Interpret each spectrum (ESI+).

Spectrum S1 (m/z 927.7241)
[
55.0543: 39 C4H7+
57.0693: 36 C4H9+
67.0541: 43 C5H7+
69.0703: 53 C5H9+
71.0842: 39 C5H11+
81.0691: 57 C6H9+
83.0847: 56 C6H11+
85.0989: 26
93.0670: 23
95.0829: 36
97.1005: 20 C7H13+
107.0811: 14
109.0999: 19
113.0951: 17 C7H13O+
133.1020: 17 C10H13+
335.2173: 100
336.2226: 38
337.2271: 13
375.2507: 25
629.4637: 29
671.4769: 18 C39H68NaO7+
672.4801: 18
]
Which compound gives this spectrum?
Tentative composition C55H100NaO9+. Elutes at 202 s.

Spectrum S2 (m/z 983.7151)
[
55.0534: 20 C4H7+
57.0695: 8 C4H9+
67.0534: 21 C5H7+
69.0686: 29 C5H9+
71.0855: 13 C5H11+
81.0686: 18
82.0738: 8
83.0469: 9 C3H8NaO+
83.0868: 9 C6H11+
95.0836: 16
107.0834: 12
109.0972: 8
133.0963: 8
305.2045: 8
335.2174: 100
336.2215: 26
375.2514: 13
376.2431: 9
671.4794: 61
672.4786: 31
685.4607: 43
686.4653: 14
]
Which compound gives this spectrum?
Ion C57H100NaO11+, likely [M+Na]+ of C57H100O11; structure open. (p = 0.94). Elutes at 206 s.

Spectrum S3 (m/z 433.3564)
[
104.0494: 10 C7H6N+
116.0459: 9
117.0545: 8
128.0486: 8 C9H6N+
131.0598: 9 C8H7N2+
143.0579: 33
165.0657: 7
177.0718: 8
179.0664: 8
180.0852: 10
182.0906: 7
194.0940: 23 C14H12N+
204.0771: 50
205.0863: 39
206.0939: 27 C15H12N+
207.0926: 30 C14H11N2+
208.0974: 88
209.1040: 31
219.0890: 12
220.0992: 12
221.1057: 100 C15H13N2+
222.1040: 26
]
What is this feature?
Ion C30H45N2+, likely [M+H]+ of C30H44N2; structure open. (p = 0.88). Elutes at 202 s.

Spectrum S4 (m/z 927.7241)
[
55.0536: 32 C4H7+
57.0702: 20 C4H9+
67.0538: 21 C5H7+
69.0693: 27 C5H9+
70.0692: 11
71.0854: 14 C5H11+
81.0693: 21 C6H9+
83.0845: 17 C6H11+
85.0998: 15 C6H13+
91.0523: 13
95.0847: 16 C7H11+
105.0673: 10
109.0992: 13
111.1161: 10 C8H15+
119.0840: 8
305.2030: 11
335.2172: 100
336.2127: 14
629.4720: 26
630.4744: 8
671.4743: 19
672.4816: 12
]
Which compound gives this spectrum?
Tentative composition C55H100NaO9+. Elutes at 198 s.

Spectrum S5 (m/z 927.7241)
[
55.0534: 35 C4H7+
57.0697: 43 C4H9+
67.0513: 55
69.0690: 81 C5H9+
71.0855: 89 C5H11+
81.0711: 31 C6H9+
83.0847: 48 C6H11+
85.0991: 49
93.0685: 32
95.0856: 64 C7H11+
97.1001: 22 C7H13+
109.1017: 23 C8H13+
121.1000: 41
146.1009: 21
149.0918: 19 C8H14NaO+
151.1460: 20
335.2155: 100 C18H32NaO4+
336.2127: 47
615.4935: 27
630.4667: 23
671.4770: 35 C39H68NaO7+
672.4777: 22
]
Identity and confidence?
Tentative composition C55H100NaO9+. Elutes at 205 s.

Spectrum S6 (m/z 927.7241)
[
55.0535: 11 C4H7+
57.0694: 64 C4H9+
67.0535: 32 C5H7+
69.0679: 67
71.0833: 36
79.0535: 13 C6H7+
81.0691: 19 C6H9+
83.0833: 17
85.1008: 37 C6H13+
95.0850: 39 C7H11+
97.1020: 18 C7H13+
109.0989: 32
123.1147: 13
155.1387: 14
321.2320: 14
335.2156: 100 C18H32NaO4+
336.2272: 19
375.2518: 13
615.4965: 11
629.4638: 21
630.4706: 12
671.4709: 18
]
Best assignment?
Tentative composition C55H100NaO9+. Elutes at 201 s.

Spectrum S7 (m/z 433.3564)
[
57.0677: 14
104.0490: 11 C7H6N+
105.0550: 7
106.0656: 10 C7H8N+
116.0504: 11 C8H6N+
117.0533: 6
131.0600: 6 C8H7N2+
143.0595: 20 C9H7N2+
144.0633: 7
181.0820: 7
193.0888: 6
194.0949: 14 C14H12N+
204.0813: 56 C15H10N+
205.0862: 18
206.0898: 19
207.0990: 15
208.0972: 100
209.1027: 17
219.0876: 13
220.0977: 8
221.1056: 88 C15H13N2+
222.1054: 20
]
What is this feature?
Ion C30H45N2+, likely [M+H]+ of C30H44N2; structure open. (p = 0.87). Elutes at 199 s.

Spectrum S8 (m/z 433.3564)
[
91.0537: 9 C7H7+
93.0570: 11
117.0574: 11
128.0487: 9 C9H6N+
131.0593: 14 C8H7N2+
143.0571: 31
145.0776: 10
165.0698: 9 C13H9+
178.0771: 17
179.0824: 10
193.0869: 16
194.0967: 22 C14H12N+
204.0787: 54 C15H10N+
205.0871: 33
206.0905: 26
207.0930: 35 C14H11N2+
208.0979: 93
209.1010: 24
220.0979: 20
221.1062: 100 C15H13N2+
222.1100: 17
248.1308: 11
]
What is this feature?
Ion C30H45N2+, likely [M+H]+ of C30H44N2; structure open. (p = 0.88). Elutes at 203 s.

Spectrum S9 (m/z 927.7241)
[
55.0545: 17 C4H7+
57.0704: 47 C4H9+
67.0537: 44 C5H7+
69.0690: 35 C5H9+
71.0863: 27 C5H11+
79.0540: 26 C6H7+
81.0698: 37 C6H9+
83.0839: 13 C6H11+
85.1016: 12 C6H13+
93.0694: 25 C7H9+
95.0866: 59 C7H11+
107.0837: 15
109.1011: 31 C8H13+
111.1153: 16 C8H15+
246.1871: 13
335.2151: 100 C18H32NaO4+
336.2202: 28
629.4678: 18 C37H66NaO6+
671.4725: 44
672.4740: 27
672.5015: 12
927.7220: 15 C55H100NaO9+ precursor
]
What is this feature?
Tentative composition C55H100NaO9+. Elutes at 202 s.

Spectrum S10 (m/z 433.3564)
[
57.0705: 13 C4H9+
69.0724: 7
77.0383: 8 C6H5+
91.0543: 9 C7H7+
104.0466: 15
106.0634: 10 C7H8N+
116.0470: 11
143.0592: 24 C9H7N2+
156.0787: 6 C11H10N+
180.0785: 16 C13H10N+
194.0946: 13 C14H12N+
204.0799: 50 C15H10N+
205.0875: 26
206.0924: 27
207.0916: 18 C14H11N2+
208.0972: 100
209.1024: 19
219.0926: 11
220.0939: 12
221.1060: 71 C15H13N2+
222.1047: 6
222.1185: 7
]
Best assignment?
Ion C30H45N2+, likely [M+H]+ of C30H44N2; structure open. (p = 0.88). Elutes at 204 s.

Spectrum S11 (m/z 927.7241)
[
55.0538: 65 C4H7+
57.0698: 79 C4H9+
67.0537: 100 C5H7+
69.0692: 51 C5H9+
71.0845: 42 C5H11+
79.0526: 24
81.0680: 56
85.1009: 55 C6H13+
93.0664: 41
95.0844: 60
109.1004: 30 C8H13+
111.1140: 32
123.1154: 21
133.1031: 17
137.0923: 23 C7H14NaO+
245.2313: 17
335.2160: 90 C18H32NaO4+
336.2144: 34
629.4653: 32 C35H65O9+
630.4623: 17
671.4733: 55
672.4759: 19
]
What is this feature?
Tentative composition C55H100NaO9+. Elutes at 204 s.

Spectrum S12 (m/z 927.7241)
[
55.0541: 22 C4H7+
57.0679: 10
67.0543: 19 C5H7+
69.0691: 47 C5H9+
71.0850: 32 C5H11+
81.0689: 28 C6H9+
83.0859: 12 C6H11+
84.0847: 8
85.1003: 20 C6H13+
95.0839: 43
97.1007: 9 C7H13+
99.0810: 10 C6H11O+
109.1020: 21 C8H13+
139.1069: 10
147.1167: 10 C11H15+
335.2189: 100
336.2204: 42
615.4849: 9
629.4717: 23
630.4808: 8
671.4857: 8 C39H68NaO7+
672.4713: 11
]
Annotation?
Tentative composition C55H100NaO9+. Elutes at 199 s.

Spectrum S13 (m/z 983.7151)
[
55.0540: 30 C4H7+
67.0537: 18 C5H7+
71.0841: 13 C5H11+
73.0646: 6 C4H9O+
79.0536: 12 C6H7+
81.0690: 16 C6H9+
83.0841: 10 C6H11+
85.1010: 10 C6H13+
91.0523: 7
93.0680: 16
94.0667: 7
95.0840: 21
121.0984: 11
335.2172: 100
336.2228: 18
375.2503: 14
671.4813: 52
672.4880: 33
673.4902: 7
685.4619: 38
686.4679: 17
983.7062: 9 C57H100NaO11+ precursor
]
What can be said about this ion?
Ion C57H100NaO11+, likely [M+Na]+ of C57H100O11; structure open. (p = 0.95). Elutes at 209 s.

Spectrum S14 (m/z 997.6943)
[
55.0535: 20 C4H7+
57.0376: 12
69.0722: 16
71.0876: 14
79.0567: 23
81.0345: 15 C5H5O+
81.0683: 27
95.0844: 46
99.0782: 13
135.0737: 12
321.2398: 14
335.2177: 54
349.1987: 100
351.2145: 13
389.2214: 13
671.4806: 36
672.4800: 18
685.4613: 34
686.4667: 34
699.4354: 35
700.4362: 22
997.6961: 14 C57H98NaO12+ precursor
]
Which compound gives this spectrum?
Tentative composition C57H98NaO12+. A better scan would help confirm this. (p = 0.71). Elutes at 199 s.

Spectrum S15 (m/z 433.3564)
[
89.0344: 6
91.0528: 6 C7H7+
106.0653: 19 C7H8N+
116.0501: 9 C8H6N+
132.0655: 10
143.0601: 27 C9H7N2+
144.0577: 8
144.0764: 9
165.0751: 9
177.0649: 14
180.0796: 13 C13H10N+
193.0854: 19
194.0931: 19
204.0801: 65 C15H10N+
205.0846: 33
206.0907: 29
207.0890: 27 C14H11N2+
208.0979: 74
209.1016: 16
219.0877: 10
221.1044: 100 C15H13N2+
222.1106: 25
]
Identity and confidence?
Ion C30H45N2+, likely [M+H]+ of C30H44N2; structure open. (p = 0.87). Elutes at 206 s.

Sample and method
Species: Antarctic bacteria
Acquired on: Agilent QTOF
Preparation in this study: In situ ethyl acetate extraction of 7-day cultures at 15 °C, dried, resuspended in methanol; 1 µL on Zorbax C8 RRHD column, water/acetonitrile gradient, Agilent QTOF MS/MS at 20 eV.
Sample metadata: treatment: lipopolysaccharide (LPS); medium: CGA
Data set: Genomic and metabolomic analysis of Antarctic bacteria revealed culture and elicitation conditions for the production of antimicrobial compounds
